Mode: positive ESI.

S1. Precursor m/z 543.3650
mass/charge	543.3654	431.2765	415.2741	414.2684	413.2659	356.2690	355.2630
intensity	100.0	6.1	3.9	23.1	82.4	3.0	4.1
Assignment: Ion C31H52NaO6+, likely [M+Na]+ of C31H52O6; structure open. Confidence 0.86. Retention 209 s.
Possible structures for C31H52O6 [M+Na]+ (probability): CCCCCCC(=O)OC1CCC2(C)C(C1)CC(O)C1C2CC(O)C2(C)C(C(C)CCC(=O)O)CCC12 (in silico): 0.13; not listed: 0.87
Peak assignments: 355.2630: C24H35O2+; 413.2659: C24H38NaO4+; 431.2765: C24H40NaO5+; 543.3654: C31H52NaO6+ precursor

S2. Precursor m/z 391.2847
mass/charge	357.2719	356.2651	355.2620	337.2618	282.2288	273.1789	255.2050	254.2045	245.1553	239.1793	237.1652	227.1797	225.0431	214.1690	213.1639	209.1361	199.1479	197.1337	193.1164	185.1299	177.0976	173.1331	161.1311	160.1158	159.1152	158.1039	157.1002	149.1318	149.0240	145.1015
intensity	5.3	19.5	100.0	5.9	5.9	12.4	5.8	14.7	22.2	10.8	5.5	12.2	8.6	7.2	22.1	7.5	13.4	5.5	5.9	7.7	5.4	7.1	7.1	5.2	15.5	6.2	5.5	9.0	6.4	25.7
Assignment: Ion C24H39O4+, likely [M+H]+ of C24H38O4; structure open. Class: Steroids and steroid derivatives. Confidence 0.81. Retention 214 s.
Peak assignments: 145.1015: C11H13+; 149.0240: C8H5O3+; 149.1318: C11H17+; 173.1331: C13H17+; 197.1337: C15H17+; 199.1479: C15H19+; 213.1639: C16H21+; 227.1797: C17H23+; 254.2045: C19H26+•; 355.2620: C24H35O2+ (loss of 2 H2O)

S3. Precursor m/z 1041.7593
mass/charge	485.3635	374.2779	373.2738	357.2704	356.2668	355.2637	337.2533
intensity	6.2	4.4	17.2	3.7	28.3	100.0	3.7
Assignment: Ion formula probably C62H105O12+. Class: Steroids and steroid derivatives. Confidence 0.86. Retention 209 s.
Possible structures for C31H52O6 [2M+H]+ (probability): CCCCCCC(=O)OC1CCC2(C)C(C1)CC(O)C1C2CC(O)C2(C)C(C(C)CCC(=O)O)CCC12 (in silico): 0.17; not listed: 0.83
Peak assignments: 355.2637: C24H35O2+; 373.2738: C24H37O3+; 485.3635: C31H49O4+

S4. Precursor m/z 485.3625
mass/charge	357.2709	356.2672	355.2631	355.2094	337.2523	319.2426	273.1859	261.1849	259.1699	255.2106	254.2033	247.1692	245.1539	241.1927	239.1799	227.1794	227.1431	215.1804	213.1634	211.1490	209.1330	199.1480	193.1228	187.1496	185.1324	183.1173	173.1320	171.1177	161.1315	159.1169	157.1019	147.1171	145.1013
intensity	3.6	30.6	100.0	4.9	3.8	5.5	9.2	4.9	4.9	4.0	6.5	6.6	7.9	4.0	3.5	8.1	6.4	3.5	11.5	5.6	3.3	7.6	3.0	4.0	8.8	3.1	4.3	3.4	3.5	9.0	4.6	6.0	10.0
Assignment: Ion C31H49O4+, likely [M+H-2H2O]+ of C31H52O6; structure open. Class: Steroids and steroid derivatives. Confidence 0.83. Retention 209 s.
Peak assignments: 145.1013: C11H13+; 147.1171: C11H15+; 157.1019: C12H13+; 159.1169: C12H15+; 173.1320: C13H17+; 185.1324: C14H17+; 199.1480: C15H19+; 211.1490: C16H19+; 213.1634: C16H21+; 227.1431: C16H19O+; 227.1794: C17H23+; 245.1539: C16H21O2+; 247.1692: C16H23O2+; 255.2106: C19H27+; 259.1699: C17H23O2+; 261.1849: C17H25O2+; 273.1859: C18H25O2+; 355.2631: C24H35O2+

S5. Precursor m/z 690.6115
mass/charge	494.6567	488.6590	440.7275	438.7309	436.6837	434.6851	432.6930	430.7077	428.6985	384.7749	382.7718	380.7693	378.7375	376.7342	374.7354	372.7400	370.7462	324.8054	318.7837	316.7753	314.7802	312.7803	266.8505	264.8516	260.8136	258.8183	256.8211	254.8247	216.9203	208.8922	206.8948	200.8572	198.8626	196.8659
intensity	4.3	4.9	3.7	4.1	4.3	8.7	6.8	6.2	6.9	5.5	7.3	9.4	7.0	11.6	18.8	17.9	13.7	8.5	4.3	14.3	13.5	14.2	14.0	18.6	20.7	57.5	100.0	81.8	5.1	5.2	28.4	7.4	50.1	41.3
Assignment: Reads as inorganic or metal-containing ion. Confidence 0.80. Retention 15 s.

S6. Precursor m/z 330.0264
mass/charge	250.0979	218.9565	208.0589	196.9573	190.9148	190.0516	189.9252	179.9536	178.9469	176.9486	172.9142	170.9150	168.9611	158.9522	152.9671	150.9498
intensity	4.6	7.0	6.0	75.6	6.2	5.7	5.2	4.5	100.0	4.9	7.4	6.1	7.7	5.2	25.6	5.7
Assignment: Reads as inorganic or metal-containing ion. Confidence 0.80. Retention 23 s.

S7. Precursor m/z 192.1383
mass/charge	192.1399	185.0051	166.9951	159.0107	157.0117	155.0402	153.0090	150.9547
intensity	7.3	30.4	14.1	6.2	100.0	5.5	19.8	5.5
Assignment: Ion formula probably C12H18NO+. Some main peaks are unassigned, so the spectrum may be mixed. Retention 27 s.

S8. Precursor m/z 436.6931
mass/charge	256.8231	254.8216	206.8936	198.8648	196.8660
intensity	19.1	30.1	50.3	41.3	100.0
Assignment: Reads as inorganic or metal-containing ion. Confidence 0.65. Retention 14 s.

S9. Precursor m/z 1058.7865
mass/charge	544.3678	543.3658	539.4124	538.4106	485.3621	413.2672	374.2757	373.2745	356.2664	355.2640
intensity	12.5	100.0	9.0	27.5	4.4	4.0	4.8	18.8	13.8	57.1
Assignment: Ion formula probably C62H108NO12+. This ion alone may not settle the call. Some main peaks are unassigned, so the spectrum may be mixed. Retention 207 s.

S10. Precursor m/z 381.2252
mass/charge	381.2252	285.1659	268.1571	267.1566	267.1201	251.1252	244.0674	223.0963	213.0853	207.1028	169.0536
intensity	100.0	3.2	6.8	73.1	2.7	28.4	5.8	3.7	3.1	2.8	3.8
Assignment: Formula: undetermined. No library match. Retention 191 s.

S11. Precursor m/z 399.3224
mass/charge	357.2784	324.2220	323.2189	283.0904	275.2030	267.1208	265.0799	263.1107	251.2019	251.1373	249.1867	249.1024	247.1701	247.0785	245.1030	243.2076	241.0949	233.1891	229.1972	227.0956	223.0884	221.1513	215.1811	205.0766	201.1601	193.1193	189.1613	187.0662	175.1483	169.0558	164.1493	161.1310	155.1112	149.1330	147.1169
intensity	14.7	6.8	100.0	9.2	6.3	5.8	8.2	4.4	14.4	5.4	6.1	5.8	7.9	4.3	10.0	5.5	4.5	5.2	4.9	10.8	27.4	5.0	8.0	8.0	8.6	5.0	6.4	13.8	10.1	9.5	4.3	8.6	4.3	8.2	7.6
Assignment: By mass alone: 149.1330 C11H17+, 147.1169 C11H15+. Formula: undetermined. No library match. Retention 222 s.

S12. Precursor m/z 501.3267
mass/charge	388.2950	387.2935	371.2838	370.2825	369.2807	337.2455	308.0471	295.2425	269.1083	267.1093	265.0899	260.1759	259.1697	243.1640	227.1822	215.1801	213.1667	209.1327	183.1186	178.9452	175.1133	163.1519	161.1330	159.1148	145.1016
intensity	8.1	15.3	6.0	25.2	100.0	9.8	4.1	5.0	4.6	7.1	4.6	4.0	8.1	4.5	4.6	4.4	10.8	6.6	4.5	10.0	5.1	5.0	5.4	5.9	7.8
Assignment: By mass alone: 161.1330 C12H17+, 145.1016 C11H13+. Formula: undetermined. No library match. Retention 112 s.

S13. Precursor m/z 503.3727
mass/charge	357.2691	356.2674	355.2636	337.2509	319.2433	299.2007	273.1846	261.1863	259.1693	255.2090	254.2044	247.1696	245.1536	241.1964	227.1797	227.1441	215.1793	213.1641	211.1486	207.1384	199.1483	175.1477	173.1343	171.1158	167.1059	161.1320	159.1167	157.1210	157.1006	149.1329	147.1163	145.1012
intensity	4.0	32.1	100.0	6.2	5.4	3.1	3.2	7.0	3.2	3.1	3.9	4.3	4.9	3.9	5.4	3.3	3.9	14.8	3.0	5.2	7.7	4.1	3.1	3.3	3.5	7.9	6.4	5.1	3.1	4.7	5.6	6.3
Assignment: Ion formula probably C31H51O5+. Confidence 0.87. Retention 215 s.
Peak assignments: 145.1012: C11H13+; 147.1163: C11H15+; 149.1329: C11H17+; 159.1167: C12H15+; 161.1320: C12H17+; 175.1477: C13H19+; 199.1483: C15H19+; 207.1384: C13H19O2+; 213.1641: C16H21+; 227.1797: C17H23+; 245.1536: C16H21O2+; 247.1696: C16H23O2+; 261.1863: C17H25O2+; 355.2636: C24H35O2+

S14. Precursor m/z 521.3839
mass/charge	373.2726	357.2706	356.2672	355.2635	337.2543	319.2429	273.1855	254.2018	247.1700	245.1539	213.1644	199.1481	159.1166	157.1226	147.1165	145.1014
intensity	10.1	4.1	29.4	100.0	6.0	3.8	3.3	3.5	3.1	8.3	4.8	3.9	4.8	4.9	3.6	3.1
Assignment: Ion C31H53O6+, likely [M+H]+ of C31H52O6; structure open. Some main peaks are unassigned, so the spectrum may be mixed. Retention 214 s.

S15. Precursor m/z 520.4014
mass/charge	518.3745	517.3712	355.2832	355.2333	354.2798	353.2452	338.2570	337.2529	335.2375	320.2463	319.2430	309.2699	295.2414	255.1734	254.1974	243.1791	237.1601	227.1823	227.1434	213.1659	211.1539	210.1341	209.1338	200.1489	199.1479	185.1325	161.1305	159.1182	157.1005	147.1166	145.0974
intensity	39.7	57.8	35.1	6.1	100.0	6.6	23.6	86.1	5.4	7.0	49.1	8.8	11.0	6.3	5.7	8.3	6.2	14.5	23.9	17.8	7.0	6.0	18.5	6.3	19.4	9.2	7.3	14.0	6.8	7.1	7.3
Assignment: By mass alone: 147.1166 C11H15+, 145.0974 C6H13N2O2+. Formula: undetermined. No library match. Retention 180 s.

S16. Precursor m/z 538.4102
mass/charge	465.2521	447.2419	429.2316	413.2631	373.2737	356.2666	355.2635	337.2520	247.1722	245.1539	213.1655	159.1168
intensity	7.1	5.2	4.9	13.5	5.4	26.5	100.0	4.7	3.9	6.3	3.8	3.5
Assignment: Ion formula probably C31H56NO6+. This ion alone may not settle the call. Some main peaks are unassigned, so the spectrum may be mixed. Retention 210 s.

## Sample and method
Mass spectrometer: maXis
Study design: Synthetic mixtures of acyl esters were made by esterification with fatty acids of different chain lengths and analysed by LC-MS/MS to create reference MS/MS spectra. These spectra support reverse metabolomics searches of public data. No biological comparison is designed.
Sample: method: LC-MS/MS, maXis Q-ToF, positive mode; material: synthetic acyl ester mixture with fatty acid C7:0; run type: standard
Project: Synthetic mixtures of acyl esters
Keywords: acyl esters, lipid
